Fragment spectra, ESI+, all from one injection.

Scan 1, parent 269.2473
mz: 79.054 abundance: 14 annotation: C6H7+
mz: 81.070 abundance: 62 annotation: C6H9+
mz: 83.086 abundance: 76 annotation: C6H11+
mz: 85.101 abundance: 19 annotation: C6H13+
mz: 93.070 abundance: 38 annotation: C7H9+
mz: 95.086 abundance: 48 annotation: C7H11+
mz: 97.065 abundance: 27 annotation: C6H9O+
mz: 97.101 abundance: 77 annotation: C7H13+
mz: 107.086 abundance: 42 annotation: C8H11+
mz: 109.101 abundance: 36 annotation: C8H13+
mz: 111.081 abundance: 20 annotation: C7H11O+
mz: 111.117 abundance: 30 annotation: C8H15+
mz: 121.101 abundance: 62 annotation: C9H13+
mz: 123.117 abundance: 29 annotation: C9H15+
mz: 125.096 abundance: 16 annotation: C8H13O+
mz: 135.117 abundance: 72 annotation: C10H15+
mz: 137.132 abundance: 20 annotation: C10H17+
mz: 149.133 abundance: 50
mz: 163.148 abundance: 32
mz: 219.211 abundance: 100 annotation: C16H27+ (loss of CH6O2)
mz: 228.233 abundance: 21
mz: 237.222 abundance: 58 annotation: C16H29O+ (loss of CH4O)
Which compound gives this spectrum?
Composition C17H33O2+; not identified further. Retention 651 s.

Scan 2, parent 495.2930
mz: 95.086 abundance: 3 annotation: C7H11+
mz: 121.065 abundance: 5 annotation: C8H9O+
mz: 123.080 abundance: 2 annotation: C8H11O+
mz: 139.076 abundance: 14 annotation: C8H11O2+
mz: 167.070 abundance: 15 annotation: C9H11O3+
mz: 179.118 abundance: 2
mz: 185.081 abundance: 41 annotation: C9H13O4+
mz: 225.124 abundance: 2
mz: 241.143 abundance: 3 annotation: C13H21O4+
mz: 281.186 abundance: 3
mz: 323.147 abundance: 5 annotation: C15H24NaO6+
mz: 379.210 abundance: 2 annotation: C19H32NaO6+
mz: 383.168 abundance: 3 annotation: C17H28NaO8+
mz: 435.272 abundance: 15 annotation: C23H40NaO6+ (loss of C2H4O2)
mz: 495.293 abundance: 100 annotation: C25H44NaO8+ (precursor)
What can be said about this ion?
Ion C25H44NaO8+, likely [M+Na]+ of C25H44O8; structure open. Retention 660 s.

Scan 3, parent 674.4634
mz: 83.049 abundance: 10 annotation: C5H7O+
mz: 101.060 abundance: 5 annotation: C5H9O2+
mz: 107.049 abundance: 15 annotation: C7H7O+ hydroxybenzyl
mz: 149.060 abundance: 11 annotation: C9H9O2+
mz: 161.081 abundance: 6 annotation: C7H13O4+
mz: 163.112 abundance: 28 annotation: C11H15O+
mz: 219.175 abundance: 14 annotation: C15H23O+
mz: 267.123 abundance: 100 annotation: C14H19O5+
mz: 323.186 abundance: 84 annotation: C18H27O5+
mz: 379.248 abundance: 3
mz: 415.176 abundance: 34
mz: 433.187 abundance: 19 annotation: C23H29O8+
mz: 471.239 abundance: 26
mz: 489.250 abundance: 14 annotation: C27H37O8+
mz: 527.302 abundance: 33
mz: 545.311 abundance: 4 annotation: C31H45O8+
Which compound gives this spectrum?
[M+NH4]+ of C39H60O8, probably CC(C)(C)c1cc(CCC(=O)OCC(CO)(CO)COC(=O)CCc2cc(C(C)(C)C)c(O)c(C(C)(C)C)c2)cc(C(C)(C)C)c1O. Retention 661 s.
Ranked candidates for C39H60O8 [M+NH4]+: 0.77 CC(C)(C)c1cc(CCC(=O)OCC(CO)(CO)COC(=O)CCc2cc(C(C)(C)C)c(O)c(C(C)(C)C)c2)cc(C(C)(C)C)c1O; 0.23 none of these

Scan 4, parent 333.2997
mz: 85.101 abundance: 28 annotation: C6H13+
mz: 89.060 abundance: 100
mz: 107.070 abundance: 8 annotation: C4H11O3+
mz: 133.086 abundance: 23
mz: 151.097 abundance: 50 annotation: C6H15O4+
Identity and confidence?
Tentatively 2-[2-(2-tridecoxyethoxy)ethoxy]ethanol, CCCCCCCCCCCCCOCCOCCOCCO or a related isomer (C19H40O4, [M+H]+). Likely class: Organooxygen compounds. Retention 660 s.
Ranked candidates for C19H40O4 [M+H]+: 0.62 2-[2-(2-tridecoxyethoxy)ethoxy]ethanol, CCCCCCCCCCCCCOCCOCCOCCO; 0.04 2-[2-[2-(11-methyldodecoxy)ethoxy]ethoxy]ethanol, CC(C)CCCCCCCCCCOCCOCCOCCO; 0.34 none of these

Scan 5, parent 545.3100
mz: 83.049 abundance: 19 annotation: C5H7O+
mz: 87.044 abundance: 13 annotation: C4H7O2+
mz: 101.060 abundance: 8 annotation: C5H9O2+
mz: 107.049 abundance: 40 annotation: C7H7O+ hydroxybenzyl
mz: 147.081 abundance: 3
mz: 149.060 abundance: 20 annotation: C9H9O2+
mz: 159.081 abundance: 6 annotation: C11H11O+
mz: 161.081 abundance: 9 annotation: C7H13O4+
mz: 163.112 abundance: 66 annotation: C11H15O+
mz: 267.123 abundance: 100 annotation: C14H19O5+
mz: 323.185 abundance: 67 annotation: C18H27O5+
mz: 415.176 abundance: 31 annotation: C23H27O7+
mz: 471.239 abundance: 16 annotation: C27H35O7+ (loss of C4H10O)
mz: 527.301 abundance: 15 annotation: C31H43O7+ (loss of H2O)
What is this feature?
[M+H]+ of C31H44O8, probably CC(C)(C)c1cc(CCC(=O)OCC(CO)(CO)COC(=O)CCc2ccc(O)c(C(C)(C)C)c2)ccc1O. Retention 660 s.
Ranked candidates for C31H44O8 [M+H]+: 0.72 CC(C)(C)c1cc(CCC(=O)OCC(CO)(CO)COC(=O)CCc2ccc(O)c(C(C)(C)C)c2)ccc1O; 0.28 none of these

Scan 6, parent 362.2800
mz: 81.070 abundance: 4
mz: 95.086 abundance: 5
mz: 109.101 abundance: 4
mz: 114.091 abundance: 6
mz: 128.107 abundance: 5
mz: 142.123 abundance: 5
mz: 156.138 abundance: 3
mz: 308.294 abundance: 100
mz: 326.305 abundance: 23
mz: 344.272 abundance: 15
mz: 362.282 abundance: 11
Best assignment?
Fragments with one fitting formula: 128.107 C7H14NO+, 114.091 C6H12NO+, 95.086 C7H11+. Retention 652 s.

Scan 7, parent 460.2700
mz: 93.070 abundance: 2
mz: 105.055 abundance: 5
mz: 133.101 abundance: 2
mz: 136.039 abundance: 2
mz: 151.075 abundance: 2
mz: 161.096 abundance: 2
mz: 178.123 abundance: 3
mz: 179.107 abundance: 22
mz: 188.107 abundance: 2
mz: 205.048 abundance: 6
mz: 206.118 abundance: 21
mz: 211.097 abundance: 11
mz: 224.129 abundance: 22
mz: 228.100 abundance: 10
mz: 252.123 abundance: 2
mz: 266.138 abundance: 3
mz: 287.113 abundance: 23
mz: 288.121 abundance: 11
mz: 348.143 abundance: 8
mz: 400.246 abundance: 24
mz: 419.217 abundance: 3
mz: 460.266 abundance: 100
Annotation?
Fragments with one fitting formula: 133.101 C10H13+, 105.055 C4H9O3+, 93.070 C7H9+. Retention 649 s.

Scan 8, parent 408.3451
mz: 85.065 abundance: 12 annotation: C5H9O+
mz: 85.101 abundance: 21 annotation: C6H13+
mz: 87.044 abundance: 5 annotation: C4H7O2+
mz: 89.060 abundance: 8
mz: 95.086 abundance: 2 annotation: C7H11+
mz: 103.039 abundance: 3 annotation: C4H7O3+
mz: 104.012 abundance: 1
mz: 104.876 abundance: 1
mz: 117.055 abundance: 34 annotation: C5H9O3+
mz: 123.081 abundance: 2 annotation: C8H11O+
mz: 123.116 abundance: 2 annotation: C9H15+
mz: 124.084 abundance: 2
mz: 133.086 abundance: 5
mz: 149.023 abundance: 2
mz: 163.097 abundance: 8
mz: 175.097 abundance: 3
mz: 195.123 abundance: 3
mz: 209.102 abundance: 3
mz: 283.269 abundance: 1
mz: 295.226 abundance: 2
mz: 391.342 abundance: 6
mz: 408.346 abundance: 100 annotation: C23H47NNaO3+ (precursor)
What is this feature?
Ion C23H47NNaO3+, likely [M+Na]+ of C23H47NO3; structure open. Another ion of the same compound would help confirm this. Retention 659 s.

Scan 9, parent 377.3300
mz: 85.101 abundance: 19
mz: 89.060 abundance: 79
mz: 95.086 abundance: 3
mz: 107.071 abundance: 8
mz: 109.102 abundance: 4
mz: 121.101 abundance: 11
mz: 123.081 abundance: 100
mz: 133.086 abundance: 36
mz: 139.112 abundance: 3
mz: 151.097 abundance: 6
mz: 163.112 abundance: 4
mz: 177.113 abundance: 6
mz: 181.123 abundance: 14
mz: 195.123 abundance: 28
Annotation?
Fragments with one fitting formula: 151.097 C6H15O4+, 133.086 C6H13O3+, 123.081 C8H11O+, 121.101 C9H13+, 107.071 C4H11O3+, 89.060 C4H9O2+, 85.101 C6H13+. Possible markers: 133.086 (polyethylene glycol unit), 89.060 (polyethylene glycol unit). Retention 661 s.

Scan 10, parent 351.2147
mz: 81.070 abundance: 14 annotation: C6H9+
mz: 83.086 abundance: 11 annotation: C6H11+
mz: 85.101 abundance: 45 annotation: C6H13+
mz: 86.105 abundance: 19
mz: 89.060 abundance: 100
mz: 90.063 abundance: 22
mz: 95.086 abundance: 18 annotation: C7H11+
mz: 107.085 abundance: 5 annotation: C8H11+
mz: 109.101 abundance: 24 annotation: C8H13+
mz: 121.101 abundance: 11 annotation: C9H13+
mz: 123.081 abundance: 11 annotation: C8H11O+
mz: 123.117 abundance: 15 annotation: C9H15+
mz: 133.086 abundance: 21
mz: 134.089 abundance: 10
mz: 135.117 abundance: 5 annotation: C10H15+
mz: 151.097 abundance: 90 annotation: C6H15O4+
mz: 152.100 abundance: 51
mz: 239.089 abundance: 23 annotation: C10H16NaO5+
mz: 267.243 abundance: 33
mz: 333.280 abundance: 5
mz: 334.304 abundance: 41
mz: 351.213 abundance: 55 annotation: C18H32NaO5+ (precursor)
What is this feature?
Best ion formula, uncertain: C18H32NaO5+. Another ion of the same compound would help confirm this. Retention 654 s.

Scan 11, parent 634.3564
mz: 129.055 abundance: 3 annotation: C6H9O3+
mz: 131.086 abundance: 5 annotation: C10H11+
mz: 133.101 abundance: 4 annotation: C10H13+
mz: 159.081 abundance: 3 annotation: C11H11O+
mz: 202.159 abundance: 4 annotation: C14H20N+
mz: 214.159 abundance: 10 annotation: C15H20N+
mz: 215.143 abundance: 5 annotation: C15H19O+
mz: 232.170 abundance: 4 annotation: C15H22NO+
mz: 233.154 abundance: 11 annotation: C15H21O2+
mz: 242.154 abundance: 7 annotation: C16H20NO+
mz: 260.165 abundance: 27 annotation: C16H22NO2+
mz: 278.176 abundance: 11 annotation: C16H24NO3+
mz: 320.186 abundance: 8 annotation: C18H26NO4+
mz: 338.197 abundance: 5 annotation: C18H28NO5+
mz: 342.167 abundance: 3 annotation: C17H26O7+•
mz: 380.208 abundance: 3 annotation: C20H30NO6+
mz: 402.189 abundance: 5 annotation: C20H29NNaO6+
mz: 454.293 abundance: 3 annotation: C26H41NNaO4+
mz: 462.210 abundance: 4 annotation: C22H33NNaO8+
mz: 514.314 abundance: 7 annotation: C28H45NNaO6+
mz: 574.336 abundance: 26 annotation: C30H49NNaO8+ (loss of C2H4O2)
mz: 634.357 abundance: 100 annotation: C32H53NNaO10+ (precursor)
Which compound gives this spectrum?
Best ion formula, uncertain: C32H53NNaO10+. Retention 648 s.

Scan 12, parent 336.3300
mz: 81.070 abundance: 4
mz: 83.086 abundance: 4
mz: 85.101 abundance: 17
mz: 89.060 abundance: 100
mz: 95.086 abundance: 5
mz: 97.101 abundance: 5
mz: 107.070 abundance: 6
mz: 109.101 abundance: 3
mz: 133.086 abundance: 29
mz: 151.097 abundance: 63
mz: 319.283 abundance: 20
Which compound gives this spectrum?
Fragments with one fitting formula: 133.086 C6H13O3+, 107.070 C4H11O3+, 95.086 C7H11+, 89.060 C4H9O2+, 85.101 C6H13+. Possible markers: 133.086 (polyethylene glycol unit), 89.060 (polyethylene glycol unit). Retention 655 s.

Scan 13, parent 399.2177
mz: 109.026 abundance: 3
mz: 159.009 abundance: 100 annotation: C4H8NaO3S+
mz: 263.198 abundance: 9 annotation: C15H28NaO2+
mz: 313.181 abundance: 73 annotation: C15H30NaO3S+ (loss of C4H6O2)
mz: 399.218 abundance: 64 annotation: C19H36NaO5S+ (precursor)
What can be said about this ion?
Best ion formula, uncertain: C19H36NaO5S+. Retention 648 s.

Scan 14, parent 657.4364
mz: 83.049 abundance: 12 annotation: C5H7O+
mz: 101.060 abundance: 5 annotation: C5H9O2+
mz: 107.049 abundance: 15 annotation: C7H7O+
mz: 149.060 abundance: 11 annotation: C9H9O2+
mz: 159.081 abundance: 4
mz: 161.081 abundance: 5 annotation: C7H13O4+
mz: 163.112 abundance: 37 annotation: C11H15O+
mz: 219.175 abundance: 12 annotation: C15H23O+
mz: 267.123 abundance: 100 annotation: C14H19O5+
mz: 292.154 abundance: 11
mz: 323.185 abundance: 84 annotation: C18H27O5+
mz: 334.166 abundance: 5
mz: 352.175 abundance: 4
mz: 415.176 abundance: 39 annotation: C23H27O7+
mz: 433.187 abundance: 15 annotation: C23H29O8+
mz: 471.238 abundance: 24 annotation: C27H35O7+
mz: 527.301 abundance: 27 annotation: C31H43O7+
mz: 583.365 abundance: 3
mz: 657.443 abundance: 4 annotation: C39H61O8+ (precursor)
Best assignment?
[M+H]+ of C39H60O8; best candidate, uncertain: CC(C)(C)c1cc(CCC(=O)OCC(CO)(CO)COC(=O)CCc2cc(C(C)(C)C)c(O)c(C(C)(C)C)c2)cc(C(C)(C)C)c1O. Likely class: Benzene and substituted derivatives. Retention 660 s.
Ranked candidates for C39H60O8 [M+H]+: 0.62 CC(C)(C)c1cc(CCC(=O)OCC(CO)(CO)COC(=O)CCc2cc(C(C)(C)C)c(O)c(C(C)(C)C)c2)cc(C(C)(C)C)c1O; 0.07 CC(C)(C)c1cc(CCC(=O)OCC(C)(COC(=O)CCc2cc(C(C)(C)C)c(O)c(C(C)(C)C)c2)C(O)O)cc(C(C)(C)C)c1O; 0.31 none of these

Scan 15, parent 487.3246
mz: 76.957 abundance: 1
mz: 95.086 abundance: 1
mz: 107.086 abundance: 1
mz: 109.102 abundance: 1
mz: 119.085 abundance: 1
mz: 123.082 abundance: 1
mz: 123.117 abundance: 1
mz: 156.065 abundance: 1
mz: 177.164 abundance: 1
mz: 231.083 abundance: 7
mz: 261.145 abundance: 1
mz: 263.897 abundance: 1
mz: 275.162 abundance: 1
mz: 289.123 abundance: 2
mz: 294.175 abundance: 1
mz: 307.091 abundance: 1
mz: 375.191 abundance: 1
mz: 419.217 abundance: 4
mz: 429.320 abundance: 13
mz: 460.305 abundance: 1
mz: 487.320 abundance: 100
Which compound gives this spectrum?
Fragments with one fitting formula: 123.117 C9H15+, 119.085 C9H11+, 109.102 C8H13+, 107.086 C8H11+, 95.086 C7H11+. Retention 648 s.

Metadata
Instrument: Q-Exactive
Study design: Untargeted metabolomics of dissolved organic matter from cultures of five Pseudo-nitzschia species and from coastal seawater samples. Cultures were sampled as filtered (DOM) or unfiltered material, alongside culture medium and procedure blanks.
Material: culture dissolved organic matter
Run type: medium control
Extract: filtered (DOM)
Title: Pseudonitzschia Metabolomes
